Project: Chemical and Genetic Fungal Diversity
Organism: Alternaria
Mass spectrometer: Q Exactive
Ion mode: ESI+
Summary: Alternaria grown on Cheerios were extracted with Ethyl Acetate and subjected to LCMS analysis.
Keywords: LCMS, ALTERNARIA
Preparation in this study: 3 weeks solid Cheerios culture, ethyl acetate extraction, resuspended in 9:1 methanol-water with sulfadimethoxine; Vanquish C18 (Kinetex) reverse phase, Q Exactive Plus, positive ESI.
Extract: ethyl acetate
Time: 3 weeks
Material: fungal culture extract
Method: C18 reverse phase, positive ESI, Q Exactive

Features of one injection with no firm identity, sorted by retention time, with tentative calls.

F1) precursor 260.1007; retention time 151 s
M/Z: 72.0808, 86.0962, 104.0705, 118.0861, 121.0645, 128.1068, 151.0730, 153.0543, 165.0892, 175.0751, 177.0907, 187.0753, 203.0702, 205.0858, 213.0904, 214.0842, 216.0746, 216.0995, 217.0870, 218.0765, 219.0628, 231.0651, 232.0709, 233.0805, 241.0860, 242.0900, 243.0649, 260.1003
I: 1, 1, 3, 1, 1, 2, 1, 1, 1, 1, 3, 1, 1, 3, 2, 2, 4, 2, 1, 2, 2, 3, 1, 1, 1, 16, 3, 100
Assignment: Ion formula probably C11H15N3NaO3+. Another ion of the same compound would help confirm this. Confidence 0.69.
Assigned peaks: 260.1003: C11H15N3NaO3+ precursor | 242.0900: C11H13N3NaO2+ | 216.0746: C9H11N3NaO2+ | 153.0543: C8H9O3+ | 151.0730: C7H12NaO2+ | 128.1068: C7H14NO+ | 121.0645: C8H9O+ | 118.0861: C5H12NO2+ | 104.0705: C4H10NO2+ | 86.0962: C5H12N+ | 72.0808: C4H10N+

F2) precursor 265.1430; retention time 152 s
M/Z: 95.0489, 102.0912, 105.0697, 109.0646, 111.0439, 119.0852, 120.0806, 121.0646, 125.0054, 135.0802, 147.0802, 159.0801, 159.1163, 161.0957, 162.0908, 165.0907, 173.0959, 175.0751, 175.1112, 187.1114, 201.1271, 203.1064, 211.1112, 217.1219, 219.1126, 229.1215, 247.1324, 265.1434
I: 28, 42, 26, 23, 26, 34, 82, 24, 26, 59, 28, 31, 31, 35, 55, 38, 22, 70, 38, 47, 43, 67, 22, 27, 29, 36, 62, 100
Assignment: Mass differences fit H2O to 247.1324, 2 H2O to 229.1215, CH2O2 + H2O to 201.1271, C6H10O4 to 119.0852. By mass alone: 159.1163 C12H15+, 135.0802 C9H11O+, 121.0646 C8H9O+, 120.0806 C8H10N+, 119.0852 C9H11+, 111.0439 C6H7O2+, 109.0646 C7H9O+, 105.0697 C8H9+, 102.0912 C5H12NO+, 95.0489 C6H7O+. Often a marker: 120.0806 (phenylalanine immonium); isomers are possible.

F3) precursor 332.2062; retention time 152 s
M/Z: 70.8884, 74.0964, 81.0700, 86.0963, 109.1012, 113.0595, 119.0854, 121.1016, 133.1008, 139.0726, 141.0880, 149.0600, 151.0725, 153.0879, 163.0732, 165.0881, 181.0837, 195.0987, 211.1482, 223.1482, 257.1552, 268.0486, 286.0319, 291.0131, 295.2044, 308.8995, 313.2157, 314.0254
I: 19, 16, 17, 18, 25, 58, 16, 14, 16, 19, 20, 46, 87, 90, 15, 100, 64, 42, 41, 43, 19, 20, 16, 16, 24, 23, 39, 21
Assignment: Ion formula probably C16H30NO6+. This scan alone may not settle the call. Some main peaks are unassigned, so the spectrum may be mixed.

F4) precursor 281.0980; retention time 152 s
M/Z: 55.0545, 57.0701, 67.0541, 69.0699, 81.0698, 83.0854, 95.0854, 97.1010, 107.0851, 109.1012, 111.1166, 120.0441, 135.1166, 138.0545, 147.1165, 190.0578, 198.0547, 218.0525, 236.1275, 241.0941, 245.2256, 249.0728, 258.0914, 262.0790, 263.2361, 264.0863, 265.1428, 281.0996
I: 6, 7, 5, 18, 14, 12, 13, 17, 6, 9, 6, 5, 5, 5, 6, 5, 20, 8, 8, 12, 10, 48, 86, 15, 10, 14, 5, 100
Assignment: Likely formula C12H18O6 ([M+Na]+, ion C12H18NaO6+).

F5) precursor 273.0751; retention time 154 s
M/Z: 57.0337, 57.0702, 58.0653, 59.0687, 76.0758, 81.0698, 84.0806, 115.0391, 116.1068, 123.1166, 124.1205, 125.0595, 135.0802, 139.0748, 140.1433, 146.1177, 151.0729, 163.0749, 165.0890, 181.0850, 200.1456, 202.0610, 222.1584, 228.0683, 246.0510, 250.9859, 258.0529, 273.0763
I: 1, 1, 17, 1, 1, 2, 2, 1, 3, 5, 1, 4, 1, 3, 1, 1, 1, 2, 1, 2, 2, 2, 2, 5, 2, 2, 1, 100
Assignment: Ion formula probably C15H13O5+. This scan alone may not settle the call.

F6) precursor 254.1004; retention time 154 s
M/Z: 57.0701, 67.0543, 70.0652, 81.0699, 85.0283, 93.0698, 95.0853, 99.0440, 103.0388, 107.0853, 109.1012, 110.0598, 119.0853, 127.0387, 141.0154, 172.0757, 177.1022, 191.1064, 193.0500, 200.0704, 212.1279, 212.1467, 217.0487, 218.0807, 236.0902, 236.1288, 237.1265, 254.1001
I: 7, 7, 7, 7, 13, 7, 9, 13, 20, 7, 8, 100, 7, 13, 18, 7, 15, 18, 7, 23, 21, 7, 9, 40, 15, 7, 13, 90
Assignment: Mass differences fit H2O to 236.0902. By mass alone: 127.0387 C6H7O3+, 119.0853 C9H11+, 110.0598 C6H8NO+, 109.1012 C8H13+, 107.0853 C8H11+, 103.0388 C4H7O3+, 99.0440 C5H7O2+, 95.0853 C7H11+, 93.0698 C7H9+, 85.0283 C4H5O2+, 81.0699 C6H9+, 70.0652 C4H8N+, 67.0543 C5H7+, 57.0701 C4H9+.

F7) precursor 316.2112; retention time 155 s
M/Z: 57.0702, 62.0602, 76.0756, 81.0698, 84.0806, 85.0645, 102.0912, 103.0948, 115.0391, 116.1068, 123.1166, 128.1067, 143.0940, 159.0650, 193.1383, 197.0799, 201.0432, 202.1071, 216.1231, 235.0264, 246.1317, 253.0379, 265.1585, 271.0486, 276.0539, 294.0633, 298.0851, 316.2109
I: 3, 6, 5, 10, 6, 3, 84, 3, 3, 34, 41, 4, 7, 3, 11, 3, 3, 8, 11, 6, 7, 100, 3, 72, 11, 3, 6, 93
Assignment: Ion formula probably C16H30NO5+.

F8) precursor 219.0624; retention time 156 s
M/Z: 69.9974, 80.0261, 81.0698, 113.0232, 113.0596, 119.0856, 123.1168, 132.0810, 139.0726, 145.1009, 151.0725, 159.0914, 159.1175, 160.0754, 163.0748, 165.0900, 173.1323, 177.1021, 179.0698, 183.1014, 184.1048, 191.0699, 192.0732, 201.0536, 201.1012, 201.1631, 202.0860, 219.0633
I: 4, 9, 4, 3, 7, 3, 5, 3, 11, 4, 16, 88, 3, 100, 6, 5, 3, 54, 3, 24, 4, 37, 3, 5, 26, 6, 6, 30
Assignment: Ion formula probably C10H12NaO4+. Some main peaks are unassigned, so the spectrum may be mixed.
